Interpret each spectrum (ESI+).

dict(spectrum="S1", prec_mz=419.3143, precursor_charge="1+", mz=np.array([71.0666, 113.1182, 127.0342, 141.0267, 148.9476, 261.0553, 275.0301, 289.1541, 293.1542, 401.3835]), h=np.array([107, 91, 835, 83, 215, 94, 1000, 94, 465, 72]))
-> Ion formula C26H43O4+; adduct and structure open. A better scan would help confirm this. Some main peaks are unassigned, so the spectrum may be mixed. Elutes at 13.5 min.

dict(spectrum="S2", prec_mz=535.4706, precursor_charge="1+", mz=np.array([121.0606, 122.9931, 135.0543, 191.1221, 209.1320, 235.2309, 253.1430, 265.1682, 461.3833, 517.3494]), h=np.array([162, 122, 198, 299, 1000, 99, 611, 168, 176, 112]), label=["", "", "", "", "C16H17+", "", "C14H21O4+", "", "", ""])
-> Tentative composition C34H63O4+. Elutes at 13.6 min.

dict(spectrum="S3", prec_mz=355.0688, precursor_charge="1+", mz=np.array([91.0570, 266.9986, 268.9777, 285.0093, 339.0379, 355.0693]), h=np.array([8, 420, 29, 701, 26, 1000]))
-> Likely siloxane background ion. Confidence 0.95. Elutes at 13.6 min.

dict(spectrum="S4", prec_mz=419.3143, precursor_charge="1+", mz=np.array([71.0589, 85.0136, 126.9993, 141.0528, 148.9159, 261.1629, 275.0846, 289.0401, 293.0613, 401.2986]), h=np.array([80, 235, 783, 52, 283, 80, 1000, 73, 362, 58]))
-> Tentative composition C26H43O4+. A better scan would help confirm this. Some main peaks are unassigned, so the spectrum may be mixed. Elutes at 13.7 min.

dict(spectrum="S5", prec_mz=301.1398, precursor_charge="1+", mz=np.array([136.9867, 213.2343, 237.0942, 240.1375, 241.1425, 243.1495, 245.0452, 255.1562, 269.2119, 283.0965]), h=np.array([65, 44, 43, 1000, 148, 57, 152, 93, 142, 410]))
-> Ion formula C16H22NaO4+; adduct and structure open. This ion alone may not settle the call. Elutes at 13.7 min.

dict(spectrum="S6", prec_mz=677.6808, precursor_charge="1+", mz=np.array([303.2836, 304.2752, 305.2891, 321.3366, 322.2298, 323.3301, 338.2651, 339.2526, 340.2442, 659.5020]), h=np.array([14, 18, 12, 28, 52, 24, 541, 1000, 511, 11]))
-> Tentative composition C44H87N2O2+. What was isolated is the M+2 isotope of that ion. Elutes at 13.8 min.

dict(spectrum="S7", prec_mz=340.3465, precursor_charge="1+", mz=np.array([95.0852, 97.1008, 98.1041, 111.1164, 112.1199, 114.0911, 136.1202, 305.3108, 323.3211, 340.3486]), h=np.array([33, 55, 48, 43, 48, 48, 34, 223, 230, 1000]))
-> Neutral losses: NH3 to 323.3211, H2O + NH3 to 305.3108. Low-mass fragments fit 114.0911 C6H12NO+, 111.1164 C8H15+, 97.1008 C7H13+, 95.0852 C7H11+. No confident formula. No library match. Elutes at 13.9 min.

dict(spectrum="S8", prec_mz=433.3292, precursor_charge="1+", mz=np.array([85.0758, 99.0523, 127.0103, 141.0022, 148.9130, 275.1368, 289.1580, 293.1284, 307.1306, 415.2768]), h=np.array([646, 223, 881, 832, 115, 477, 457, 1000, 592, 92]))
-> Tentative composition C27H45O4+. A better scan would help confirm this. Some main peaks are unassigned, so the spectrum may be mixed. Elutes at 14.0 min.

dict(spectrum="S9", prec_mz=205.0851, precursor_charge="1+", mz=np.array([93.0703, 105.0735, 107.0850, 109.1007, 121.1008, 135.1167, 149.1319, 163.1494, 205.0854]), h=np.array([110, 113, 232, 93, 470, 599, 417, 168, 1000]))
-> Ion formula C12H13O3+; adduct and structure open. Elutes at 14.0 min.

dict(spectrum="S10", prec_mz=806.5050, precursor_charge="1+", mz=np.array([152.0064, 184.0730, 219.1740, 241.1559, 370.1731, 588.3401, 806.5070]), h=np.array([51, 18, 42, 38, 201, 152, 1000]), label=["C3H3N3NaO3+", "C10H11NNaO+", "C15H23O+", "C15H22NaO+", "C18H25N3NaO4+", "", "precursor"])
-> [M+Na]+ of C48H69N3O6; a weak lead is CC(C)Cc1cc(Cn2c(=O)n(Cc3cc(CC(C)C)c(O)c(C(C)(C)C)c3)c(=O)n(Cc3cc(CC(C)C)c(O)c(C(C)(C)C)c3)c2=O)cc(C(C)(C)C)c1O or something close to it. Confidence 0.51. Elutes at 14.1 min.
Chance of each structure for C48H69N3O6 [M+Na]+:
  Irganox 3114, CC(C)(C)c1cc(Cn2c(=O)n(Cc3cc(C(C)(C)C)c(O)c(C(C)(C)C)c3)c(=O)n(Cc3cc(C(C)(C)C)c(O)c(C(C)(C)C)c3)c2=O)cc(C(C)(C)C)c1O (30%)
  CC(C)Cc1cc(Cn2c(=O)n(Cc3cc(CC(C)C)c(O)c(C(C)(C)C)c3)c(=O)n(Cc3cc(CC(C)C)c(O)c(C(C)(C)C)c3)c2=O)cc(C(C)(C)C)c1O (3%)
  none of these (67%)

dict(spectrum="S11", prec_mz=806.5050, precursor_charge="1+", mz=np.array([184.1235, 219.1656, 241.1309, 370.1646, 371.1337, 588.3021, 589.2887]), h=np.array([11, 12, 90, 520, 24, 1000, 67]), label=["", "", "C13H18N2NaO+", "C21H24NO5+", "", "C32H43N3NaO6+", ""])
-> C48H69N3NaO6+; most likely C48H69N3O6 as [M+Na]+. No structure assigned. A better scan would help confirm this. Confidence 0.75. Elutes at 14.1 min.
Chance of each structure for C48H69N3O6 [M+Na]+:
  Irganox 3114, CC(C)(C)c1cc(Cn2c(=O)n(Cc3cc(C(C)(C)C)c(O)c(C(C)(C)C)c3)c(=O)n(Cc3cc(C(C)(C)C)c(O)c(C(C)(C)C)c3)c2=O)cc(C(C)(C)C)c1O (30%)
  none of these (70%)

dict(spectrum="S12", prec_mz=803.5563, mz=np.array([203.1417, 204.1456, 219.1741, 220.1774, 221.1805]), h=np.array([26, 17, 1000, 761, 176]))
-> [M+NH4]+ of C48H69N3O6; best candidate, uncertain: Irganox 3114, CC(C)(C)c1cc(Cn2c(=O)n(Cc3cc(C(C)(C)C)c(O)c(C(C)(C)C)c3)c(=O)n(Cc3cc(C(C)(C)C)c(O)c(C(C)(C)C)c3)c2=O)cc(C(C)(C)C)c1O. What was isolated is the M+2 isotope of that ion. Confidence 0.51. Elutes at 14.1 min.

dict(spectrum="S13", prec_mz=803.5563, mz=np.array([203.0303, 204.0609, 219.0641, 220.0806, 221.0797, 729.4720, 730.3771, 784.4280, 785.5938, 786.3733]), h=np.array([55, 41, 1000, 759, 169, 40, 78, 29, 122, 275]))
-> [M+NH4]+ of C48H69N3O6; a weak lead is Irganox 3114, CC(C)(C)c1cc(Cn2c(=O)n(Cc3cc(C(C)(C)C)c(O)c(C(C)(C)C)c3)c(=O)n(Cc3cc(C(C)(C)C)c(O)c(C(C)(C)C)c3)c2=O)cc(C(C)(C)C)c1O or something close to it. What was isolated is the M+2 isotope of that ion. Confidence 0.59. Elutes at 14.1 min.

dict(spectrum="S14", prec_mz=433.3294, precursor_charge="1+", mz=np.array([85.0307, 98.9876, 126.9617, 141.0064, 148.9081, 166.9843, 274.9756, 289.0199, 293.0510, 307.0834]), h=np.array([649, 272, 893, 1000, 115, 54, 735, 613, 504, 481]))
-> Tentative composition C27H45O4+. A better scan would help confirm this. Some main peaks are unassigned, so the spectrum may be mixed. Elutes at 14.1 min.

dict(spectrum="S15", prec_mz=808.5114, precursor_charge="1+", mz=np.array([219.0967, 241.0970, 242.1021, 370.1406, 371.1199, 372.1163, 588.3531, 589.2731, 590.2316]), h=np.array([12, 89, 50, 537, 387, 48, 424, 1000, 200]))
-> Tentative composition C48H69N3NaO6+. What was isolated is the M+2 isotope of that ion. Confidence 0.72. Elutes at 14.1 min.

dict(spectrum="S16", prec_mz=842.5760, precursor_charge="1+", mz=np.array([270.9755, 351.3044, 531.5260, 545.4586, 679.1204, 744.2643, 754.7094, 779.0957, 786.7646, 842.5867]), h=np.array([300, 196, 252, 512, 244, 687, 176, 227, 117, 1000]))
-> Tentative composition C50H76N5O6+. This ion alone may not settle the call. Elutes at 14.2 min.

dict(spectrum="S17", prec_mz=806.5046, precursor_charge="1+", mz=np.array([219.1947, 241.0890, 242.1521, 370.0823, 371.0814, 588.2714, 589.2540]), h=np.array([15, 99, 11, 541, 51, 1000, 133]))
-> Tentative composition C48H69N3NaO6+. A better scan would help confirm this. Some main peaks are unassigned, so the spectrum may be mixed. Elutes at 14.2 min.

dict(spectrum="S18", prec_mz=301.1397, precursor_charge="1+", mz=np.array([170.9010, 227.2118, 237.8821, 240.1483, 241.0565, 245.1164, 255.2783, 259.0812, 283.1469, 284.0305]), h=np.array([39, 56, 69, 1000, 56, 147, 85, 48, 197, 71]), label=["", "", "", "C15H21NaO+•", "", "C15H17O3+ (loss of CH5NaO)", "", "", "", ""])
-> Tentative composition C16H22NaO4+. Confidence 0.70. Elutes at 14.5 min.
Chance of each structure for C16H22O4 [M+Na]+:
  Dibutyl phthalate, CCCCOC(=O)c1ccccc1C(=O)OCCCC (23%)
  MEHP, CCCCC(CC)COC(=O)c1ccccc1C(=O)O (6%)
  none of these (71%)

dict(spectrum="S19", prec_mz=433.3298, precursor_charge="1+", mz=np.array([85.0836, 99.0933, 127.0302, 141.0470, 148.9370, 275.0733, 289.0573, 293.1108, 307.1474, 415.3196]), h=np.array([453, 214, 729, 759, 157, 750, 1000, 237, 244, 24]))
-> Tentative composition C27H45O4+. A better scan would help confirm this. Some main peaks are unassigned, so the spectrum may be mixed. Elutes at 14.6 min.

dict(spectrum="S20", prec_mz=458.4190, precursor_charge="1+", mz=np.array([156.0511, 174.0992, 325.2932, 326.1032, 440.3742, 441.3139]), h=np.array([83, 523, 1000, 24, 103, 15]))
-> Ion formula C27H56NO4+; adduct and structure open. A better scan would help confirm this. Some main peaks are unassigned, so the spectrum may be mixed. Elutes at 14.6 min.

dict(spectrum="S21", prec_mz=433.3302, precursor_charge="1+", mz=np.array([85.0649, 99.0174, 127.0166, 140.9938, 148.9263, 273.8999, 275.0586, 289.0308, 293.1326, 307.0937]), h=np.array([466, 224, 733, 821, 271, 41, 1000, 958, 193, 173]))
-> Tentative composition C27H45O4+. A better scan would help confirm this. Some main peaks are unassigned, so the spectrum may be mixed. Elutes at 14.7 min.

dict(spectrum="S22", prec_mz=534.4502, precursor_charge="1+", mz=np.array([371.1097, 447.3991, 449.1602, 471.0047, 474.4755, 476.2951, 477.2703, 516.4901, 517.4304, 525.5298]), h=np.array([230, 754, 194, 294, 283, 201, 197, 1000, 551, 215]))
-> Tentative composition C33H60NO4+. Some main peaks are unassigned, so the spectrum may be mixed. Elutes at 14.8 min.

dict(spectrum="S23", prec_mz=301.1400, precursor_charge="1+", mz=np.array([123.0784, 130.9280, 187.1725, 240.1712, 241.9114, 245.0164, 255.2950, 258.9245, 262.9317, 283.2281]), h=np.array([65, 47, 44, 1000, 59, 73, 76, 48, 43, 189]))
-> Tentative composition C16H22NaO4+. A better scan would help confirm this. Elutes at 14.9 min.

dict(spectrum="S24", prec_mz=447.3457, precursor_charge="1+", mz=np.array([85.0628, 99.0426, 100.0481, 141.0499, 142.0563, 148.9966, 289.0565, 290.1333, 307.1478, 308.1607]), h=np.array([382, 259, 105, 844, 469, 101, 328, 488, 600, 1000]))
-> Tentative composition C28H47O4+. A better scan would help confirm this. Some main peaks are unassigned, so the spectrum may be mixed. Elutes at 14.9 min.

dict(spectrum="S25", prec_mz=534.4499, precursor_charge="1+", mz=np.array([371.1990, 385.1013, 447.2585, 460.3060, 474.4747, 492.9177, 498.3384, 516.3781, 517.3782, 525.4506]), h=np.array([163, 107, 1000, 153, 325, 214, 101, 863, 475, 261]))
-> Tentative composition C33H60NO4+. A better scan would help confirm this. Some main peaks are unassigned, so the spectrum may be mixed. Elutes at 15.0 min.

dict(spectrum="S26", prec_mz=551.3269, precursor_charge="1+", mz=np.array([327.0774, 383.1403, 439.2028, 469.3291, 495.2653]), h=np.array([28, 268, 1000, 11, 168]), label=["", "C22H24O4P+ (loss of C12H24)", "C26H32O4P+ (loss of C8H16)", "", "C30H40O4P+ (loss of C4H8)"])
-> [M+H]+ of C34H47O4P; best candidate, uncertain: bis(2,4-ditert-butylphenyl) phenyl phosphate, CC(C)(C)c1ccc(OP(=O)(Oc2ccccc2)Oc2ccc(C(C)(C)C)cc2C(C)(C)C)c(C(C)(C)C)c1. Confidence 0.55. Elutes at 15.2 min.
Chance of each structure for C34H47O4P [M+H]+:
  bis(2,4-ditert-butylphenyl) phenyl phosphate, CC(C)(C)c1ccc(OP(=O)(Oc2ccccc2)Oc2ccc(C(C)(C)C)cc2C(C)(C)C)c(C(C)(C)C)c1 (55%)
  none of these (45%)

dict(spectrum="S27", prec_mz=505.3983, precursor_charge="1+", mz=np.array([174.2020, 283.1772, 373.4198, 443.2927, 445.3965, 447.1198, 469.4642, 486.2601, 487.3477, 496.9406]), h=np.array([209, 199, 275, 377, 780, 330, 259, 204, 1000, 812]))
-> Tentative composition C30H53N2O4+. A better scan would help confirm this. Some main peaks are unassigned, so the spectrum may be mixed. Elutes at 15.3 min.

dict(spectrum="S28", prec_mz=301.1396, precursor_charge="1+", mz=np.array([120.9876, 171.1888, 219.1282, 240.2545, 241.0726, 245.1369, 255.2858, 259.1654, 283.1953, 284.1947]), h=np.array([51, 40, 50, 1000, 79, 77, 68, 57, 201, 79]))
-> Ion formula C16H22NaO4+; adduct and structure open. This ion alone may not settle the call. Elutes at 15.4 min.

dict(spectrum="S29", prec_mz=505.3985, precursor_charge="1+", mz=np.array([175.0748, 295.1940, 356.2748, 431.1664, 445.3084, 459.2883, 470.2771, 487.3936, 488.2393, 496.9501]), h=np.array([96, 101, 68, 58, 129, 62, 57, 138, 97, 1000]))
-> Tentative composition C30H53N2O4+. A better scan would help confirm this. Some main peaks are unassigned, so the spectrum may be mixed. Elutes at 15.4 min.

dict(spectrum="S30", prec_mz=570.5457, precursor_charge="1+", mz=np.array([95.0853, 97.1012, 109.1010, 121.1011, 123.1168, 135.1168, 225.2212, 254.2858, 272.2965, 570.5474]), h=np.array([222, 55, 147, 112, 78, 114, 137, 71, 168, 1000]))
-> Low-mass fragments fit 135.1168 C10H15+, 123.1168 C9H15+, 121.1011 C9H13+, 109.1010 C8H13+, 97.1012 C7H13+, 95.0853 C7H11+. No confident formula. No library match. Elutes at 15.4 min.

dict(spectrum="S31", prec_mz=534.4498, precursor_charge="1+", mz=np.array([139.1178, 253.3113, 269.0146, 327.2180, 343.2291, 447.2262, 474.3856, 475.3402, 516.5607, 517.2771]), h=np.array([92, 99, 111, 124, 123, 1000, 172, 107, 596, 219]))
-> Tentative composition C33H60NO4+. A better scan would help confirm this. Some main peaks are unassigned, so the spectrum may be mixed. Elutes at 15.5 min.

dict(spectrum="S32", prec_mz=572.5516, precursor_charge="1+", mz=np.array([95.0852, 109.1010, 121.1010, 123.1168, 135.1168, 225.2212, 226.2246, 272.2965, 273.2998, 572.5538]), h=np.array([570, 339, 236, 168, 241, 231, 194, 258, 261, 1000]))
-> Low-mass fragments fit 135.1168 C10H15+, 123.1168 C9H15+, 121.1010 C9H13+, 109.1010 C8H13+, 95.0852 C7H11+. No confident formula. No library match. Elutes at 15.5 min.

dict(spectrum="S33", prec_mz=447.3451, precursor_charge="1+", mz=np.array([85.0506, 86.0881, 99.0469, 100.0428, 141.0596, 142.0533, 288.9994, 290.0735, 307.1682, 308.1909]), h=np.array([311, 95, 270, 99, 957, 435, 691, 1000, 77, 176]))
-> Tentative composition C28H47O4+. A better scan would help confirm this. Some main peaks are unassigned, so the spectrum may be mixed. Elutes at 15.6 min.

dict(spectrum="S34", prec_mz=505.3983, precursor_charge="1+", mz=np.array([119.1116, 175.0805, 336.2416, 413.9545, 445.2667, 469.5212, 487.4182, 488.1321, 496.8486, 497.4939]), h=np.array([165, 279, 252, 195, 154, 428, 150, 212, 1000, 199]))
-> Tentative composition C30H53N2O4+. A better scan would help confirm this. Some main peaks are unassigned, so the spectrum may be mixed. Elutes at 15.6 min.

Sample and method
Sample origin: Homo sapiens
Mass spectrometer: LTQ Velos ETD
Clinical group: undiagnosed disease patient or family member
Material: cerebrospinal fluid
Method: lipidomics LC-MS/MS positive mode
Data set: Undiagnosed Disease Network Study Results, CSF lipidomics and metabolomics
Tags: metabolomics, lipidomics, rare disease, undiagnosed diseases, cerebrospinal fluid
